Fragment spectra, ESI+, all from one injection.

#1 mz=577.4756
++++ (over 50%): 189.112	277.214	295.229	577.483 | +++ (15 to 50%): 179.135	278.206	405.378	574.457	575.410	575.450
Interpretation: Ion formula probably C34H66NaO5+. Another ion of the same compound would help confirm this. It comes off at 9.4 min.

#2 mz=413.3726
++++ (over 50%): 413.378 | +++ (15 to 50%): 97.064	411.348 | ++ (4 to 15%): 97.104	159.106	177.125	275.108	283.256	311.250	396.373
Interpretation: Ion formula probably C29H49O+. A better scan would help confirm this. It comes off at 9.8 min.

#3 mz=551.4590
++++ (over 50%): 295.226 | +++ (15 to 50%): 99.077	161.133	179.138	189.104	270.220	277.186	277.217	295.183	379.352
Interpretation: Ion formula probably C34H63O5+. A better scan would help confirm this. Some main peaks are unassigned, so the spectrum may be mixed. It comes off at 9.3 min.

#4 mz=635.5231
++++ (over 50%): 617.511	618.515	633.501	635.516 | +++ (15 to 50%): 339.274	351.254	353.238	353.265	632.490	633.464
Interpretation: Ion formula probably C39H71O6+. A better scan would help confirm this. Some main peaks are unassigned, so the spectrum may be mixed. It comes off at 9.5 min.

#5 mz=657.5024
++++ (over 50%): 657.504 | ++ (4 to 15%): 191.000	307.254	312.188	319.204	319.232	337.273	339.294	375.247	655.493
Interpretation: Ion formula probably C39H70NaO6+. Another ion of the same compound would help confirm this. It comes off at 9.6 min.

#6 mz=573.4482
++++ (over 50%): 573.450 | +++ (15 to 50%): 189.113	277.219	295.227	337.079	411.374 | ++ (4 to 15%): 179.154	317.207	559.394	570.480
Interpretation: Ion formula probably C34H62NaO5+. Another ion of the same compound would help confirm this. It comes off at 9.4 min.

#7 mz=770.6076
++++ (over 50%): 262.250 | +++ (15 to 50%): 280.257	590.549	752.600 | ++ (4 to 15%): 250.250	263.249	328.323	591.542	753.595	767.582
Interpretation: Probably HexCer 38:2;O3, C44H83NO9, as [M+H]+. It comes off at 9.4 min.
Annotated peaks: 250.250: C17H32N+; 262.250: C18H32N+; 328.323: C20H42NO2+; 590.549: C38H72NO3+ loss of C6H12O6; 752.600: C44H82NO8+ loss of H2O; 753.595: C44H81O9+ loss of NH3

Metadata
Source given for the study: environmental samples
Acquired on: maXis
Sample metadata: setting: semi-arid steppe facility; method: reverse phase C18, positive ESI, maXis II; treatment: cadaver decomposition; material: soil swab near human cadaver
Study: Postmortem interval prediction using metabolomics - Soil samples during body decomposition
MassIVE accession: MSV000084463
